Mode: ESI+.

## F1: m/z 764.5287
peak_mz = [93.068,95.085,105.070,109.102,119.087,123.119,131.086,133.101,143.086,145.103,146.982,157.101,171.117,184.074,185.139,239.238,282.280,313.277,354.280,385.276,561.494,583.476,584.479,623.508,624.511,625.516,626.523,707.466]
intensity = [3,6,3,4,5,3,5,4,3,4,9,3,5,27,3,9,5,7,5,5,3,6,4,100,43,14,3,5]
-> Composition C43H75NO8P+; not identified further. tR 709 s.

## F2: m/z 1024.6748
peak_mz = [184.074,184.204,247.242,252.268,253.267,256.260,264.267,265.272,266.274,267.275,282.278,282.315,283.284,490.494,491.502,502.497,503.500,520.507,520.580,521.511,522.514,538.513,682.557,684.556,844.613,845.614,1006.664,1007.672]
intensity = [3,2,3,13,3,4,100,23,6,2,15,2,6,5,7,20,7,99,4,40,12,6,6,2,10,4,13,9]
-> Tentatively iGb3Cer d18:1/16:0, CCCCCCCCCCCCCC=CC(O)C(COC1OC(CO)C(OC2OC(CO)C(O)C(OC3OC(CO)C(O)C(O)C3O)C2O)C(O)C1O)NC(=O)CCCCCCCCCCCCCCC or a related isomer (C52H97NO18, [M+H]+). Much of the strong signal is not assigned to this ion. tR 609 s.

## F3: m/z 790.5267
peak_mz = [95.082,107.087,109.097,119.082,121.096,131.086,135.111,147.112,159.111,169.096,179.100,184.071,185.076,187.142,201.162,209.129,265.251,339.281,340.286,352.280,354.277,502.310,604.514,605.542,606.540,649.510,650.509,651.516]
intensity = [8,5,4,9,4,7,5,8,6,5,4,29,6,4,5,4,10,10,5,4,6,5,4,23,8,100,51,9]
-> Tentative composition C45H77NO8P+. A better scan would help confirm this. tR 717 s.

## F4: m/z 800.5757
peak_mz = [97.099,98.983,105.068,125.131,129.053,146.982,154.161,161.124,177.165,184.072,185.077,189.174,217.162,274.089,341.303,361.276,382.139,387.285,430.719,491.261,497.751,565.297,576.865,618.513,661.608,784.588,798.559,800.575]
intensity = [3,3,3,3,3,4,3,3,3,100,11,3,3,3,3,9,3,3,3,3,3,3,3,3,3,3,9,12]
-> C44H83NO9P+; most likely C44H82NO9P as [M+H]+. No structure assigned. Likely class: Glycerophospholipids. tR 680 s.
Peak formulas, by exact mass: 146.982 = C4H4O4P+; 184.072 = C5H15NO4P+; 800.575 = C44H83NO9P+ (precursor)

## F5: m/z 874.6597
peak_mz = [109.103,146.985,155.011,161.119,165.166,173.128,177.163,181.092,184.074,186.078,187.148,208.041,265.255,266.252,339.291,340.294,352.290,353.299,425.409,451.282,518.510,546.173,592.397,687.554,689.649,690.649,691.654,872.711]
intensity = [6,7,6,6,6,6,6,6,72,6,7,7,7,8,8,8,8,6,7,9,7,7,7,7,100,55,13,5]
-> Likely the lipid PS 42:1 (C48H92NO10P, [M+H]+). A better scan would help confirm this. tR 632 s.
Peak formulas, by exact mass: 177.163 = C13H21+; 184.074 = C12H10NO+; 187.148 = C14H19+; 425.409 = C31H53+; 689.649 = C42H90O4P+; 690.649 = C41H89NO4P+

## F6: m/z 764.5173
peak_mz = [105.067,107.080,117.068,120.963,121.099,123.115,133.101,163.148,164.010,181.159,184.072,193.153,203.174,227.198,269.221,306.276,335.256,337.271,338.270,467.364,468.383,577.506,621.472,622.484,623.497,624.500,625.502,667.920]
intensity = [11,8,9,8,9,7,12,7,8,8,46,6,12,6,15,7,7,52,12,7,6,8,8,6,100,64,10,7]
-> Composition C43H75NO8P+; not identified further. Likely class: Glycerophospholipids. tR 692 s.
Peak formulas, by exact mass: 117.068 = C9H9+; 121.099 = C9H13+; 123.115 = C9H15+; 133.101 = C10H13+; 163.148 = C12H19+; 181.159 = C12H21O+; 227.198 = C14H27O2+; 306.276 = C20H36NO+; 335.256 = C21H35O3+; 337.271 = C21H37O3+; 338.270 = C20H36NO3+; 467.364 = C28H52O3P+

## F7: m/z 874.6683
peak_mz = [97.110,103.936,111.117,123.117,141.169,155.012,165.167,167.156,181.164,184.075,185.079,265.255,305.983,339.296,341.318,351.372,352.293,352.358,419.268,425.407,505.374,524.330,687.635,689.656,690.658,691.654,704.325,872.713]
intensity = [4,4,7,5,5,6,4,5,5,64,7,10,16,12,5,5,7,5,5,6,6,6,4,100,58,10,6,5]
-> Low-mass fragments fit 123.117 C9H15+, 111.117 C8H15+. Formula: undetermined. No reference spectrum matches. tR 696 s.

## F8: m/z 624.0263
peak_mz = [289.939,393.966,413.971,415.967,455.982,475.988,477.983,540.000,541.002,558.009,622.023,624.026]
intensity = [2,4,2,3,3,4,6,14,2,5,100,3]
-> Reads as inorganic or metal-containing ion. A better scan would help confirm this. tR 618 s.

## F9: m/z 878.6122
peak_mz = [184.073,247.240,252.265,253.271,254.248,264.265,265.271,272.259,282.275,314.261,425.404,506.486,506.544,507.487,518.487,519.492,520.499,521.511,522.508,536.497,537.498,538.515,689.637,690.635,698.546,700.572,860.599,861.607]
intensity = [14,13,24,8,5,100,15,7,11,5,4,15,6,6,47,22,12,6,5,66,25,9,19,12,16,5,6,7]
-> A weak lead: Hex2Cer 34:1;O3, C46H87NO14, [M+H]+. tR 615 s.
Peak formulas, by exact mass: 247.240 = C18H31+; 252.265 = C17H34N+; 254.248 = C16H32NO+; 264.265 = C18H34N+; 272.259 = C16H34NO2+; 282.275 = C18H36NO+; 506.486 = C33H64NO2+; 518.487 = C34H64NO2+; 536.497 = C34H66NO3+; 538.515 = C34H68NO3+; 698.546 = C40H76NO8+; 700.572 = C40H78NO8+; 860.599 = C46H86NO13+ (loss of H2O)

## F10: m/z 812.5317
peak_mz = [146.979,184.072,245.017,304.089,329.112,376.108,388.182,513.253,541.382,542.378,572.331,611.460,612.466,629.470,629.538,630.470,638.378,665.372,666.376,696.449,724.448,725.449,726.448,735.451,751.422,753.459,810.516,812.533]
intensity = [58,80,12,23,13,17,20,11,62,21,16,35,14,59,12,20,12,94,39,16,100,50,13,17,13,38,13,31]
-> Mass differences fit C3H9N to 753.459. Formula: undetermined. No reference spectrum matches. tR 611 s.

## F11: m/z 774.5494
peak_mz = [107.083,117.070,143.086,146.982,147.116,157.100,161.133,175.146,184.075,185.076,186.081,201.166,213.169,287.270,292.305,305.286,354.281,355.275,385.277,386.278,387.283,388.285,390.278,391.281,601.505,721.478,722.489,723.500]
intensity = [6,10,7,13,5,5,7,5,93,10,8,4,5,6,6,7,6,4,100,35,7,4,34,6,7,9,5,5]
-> Tentative composition C45H77NO7P+. A better scan would help confirm this. tR 735 s.
Peak formulas, by exact mass: 107.083 = C8H11+; 117.070 = C9H9+; 143.086 = C11H11+; 146.982 = C4H4O4P+; 147.116 = C11H15+; 157.100 = C12H13+; 161.133 = C12H17+; 175.146 = C13H19+; 184.075 = C12H10NO+; 287.270 = C21H35+; 722.489 = C44H69NO5P+ (loss of CH8O2)

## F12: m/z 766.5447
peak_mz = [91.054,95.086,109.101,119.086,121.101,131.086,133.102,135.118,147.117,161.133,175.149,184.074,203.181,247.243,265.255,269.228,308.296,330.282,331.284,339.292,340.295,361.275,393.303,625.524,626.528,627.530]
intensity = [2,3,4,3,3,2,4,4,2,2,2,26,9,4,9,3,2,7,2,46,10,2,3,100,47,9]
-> Tentative composition C43H77NO8P+. A better scan would help confirm this. tR 727 s.

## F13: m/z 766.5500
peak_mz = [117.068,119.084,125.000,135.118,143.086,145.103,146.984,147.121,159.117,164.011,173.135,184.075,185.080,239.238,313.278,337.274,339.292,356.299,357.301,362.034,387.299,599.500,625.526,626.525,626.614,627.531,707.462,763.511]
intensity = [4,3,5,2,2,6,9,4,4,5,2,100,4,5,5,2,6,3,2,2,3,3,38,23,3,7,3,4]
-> Tentative composition C40H81NO10P+. A better scan would help confirm this. tR 724 s.
Peak formulas, by exact mass: 125.000 = C2H6O4P+; 146.984 = C4H4O4P+; 184.075 = C12H10NO+; 239.238 = C16H31O+; 625.526 = C38H74O4P+

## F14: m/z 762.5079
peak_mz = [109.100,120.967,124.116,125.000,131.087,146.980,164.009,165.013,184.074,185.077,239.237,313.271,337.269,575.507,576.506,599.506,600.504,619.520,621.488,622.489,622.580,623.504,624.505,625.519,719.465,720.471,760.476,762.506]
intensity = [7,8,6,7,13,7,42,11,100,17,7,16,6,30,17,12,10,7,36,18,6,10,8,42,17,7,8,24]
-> Tentative composition C41H74NNaO8P+. This ion alone may not settle the call. tR 723 s.
Peak formulas, by exact mass: 109.100 = C8H13+; 120.967 = C2H2O4P+; 146.980 = C2H5NaO4P+; 239.237 = C16H31O+; 313.271 = C19H37O3+; 719.465 = C39H69NaO8P+ (loss of C2H5N); 762.506 = C41H74NNaO8P+ (precursor)

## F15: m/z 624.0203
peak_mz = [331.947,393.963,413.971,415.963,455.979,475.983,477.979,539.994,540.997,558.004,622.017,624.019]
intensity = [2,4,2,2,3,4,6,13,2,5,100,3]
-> Reads as inorganic or metal-containing ion. A better scan would help confirm this. tR 716 s.

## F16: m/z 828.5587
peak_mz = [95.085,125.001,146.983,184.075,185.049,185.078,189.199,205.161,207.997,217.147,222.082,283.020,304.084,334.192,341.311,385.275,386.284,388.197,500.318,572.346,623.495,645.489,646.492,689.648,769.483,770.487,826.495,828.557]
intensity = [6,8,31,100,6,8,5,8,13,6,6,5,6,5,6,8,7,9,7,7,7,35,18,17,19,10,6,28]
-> Tentative composition C46H80NNaO8P+. Likely class: Glycerophospholipids. A better scan would help confirm this. tR 703 s.
Peak formulas, by exact mass: 95.085 = C7H11+; 146.983 = C4H4O4P+; 184.075 = C12H10NO+

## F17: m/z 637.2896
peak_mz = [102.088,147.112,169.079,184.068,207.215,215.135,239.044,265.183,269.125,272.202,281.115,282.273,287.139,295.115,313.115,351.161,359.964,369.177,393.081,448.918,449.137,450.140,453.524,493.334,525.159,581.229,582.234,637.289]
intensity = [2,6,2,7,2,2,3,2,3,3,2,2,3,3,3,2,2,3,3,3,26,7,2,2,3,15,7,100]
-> Mass differences fit C4H8 to 581.229. Formula: undetermined. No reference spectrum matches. tR 640 s.

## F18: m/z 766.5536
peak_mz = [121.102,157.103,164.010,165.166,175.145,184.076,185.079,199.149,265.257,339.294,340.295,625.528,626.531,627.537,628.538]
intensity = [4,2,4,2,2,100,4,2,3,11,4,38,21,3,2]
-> Tentative composition C40H81NO10P+. A better scan would help confirm this. tR 725 s.
Peak formulas, by exact mass: 184.076 = C12H10NO+; 625.528 = C38H74O4P+; 626.531 = C37H72NO6+

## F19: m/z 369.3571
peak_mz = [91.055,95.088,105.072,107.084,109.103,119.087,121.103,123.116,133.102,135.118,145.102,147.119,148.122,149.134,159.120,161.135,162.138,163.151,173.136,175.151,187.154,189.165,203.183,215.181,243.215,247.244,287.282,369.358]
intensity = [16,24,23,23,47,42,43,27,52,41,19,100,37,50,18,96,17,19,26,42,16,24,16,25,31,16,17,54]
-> Low-mass fragments fit 135.118 C10H15+, 123.116 C9H15+. Formula: undetermined. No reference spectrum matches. tR 726 s.

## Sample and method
Species: Homo sapiens
Acquired on: maXis
Preparation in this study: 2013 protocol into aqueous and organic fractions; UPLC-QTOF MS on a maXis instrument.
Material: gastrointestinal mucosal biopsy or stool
Method: organic extract, maXis
Data set: Human dataset
Keywords: Human, Gastrointestinal tract
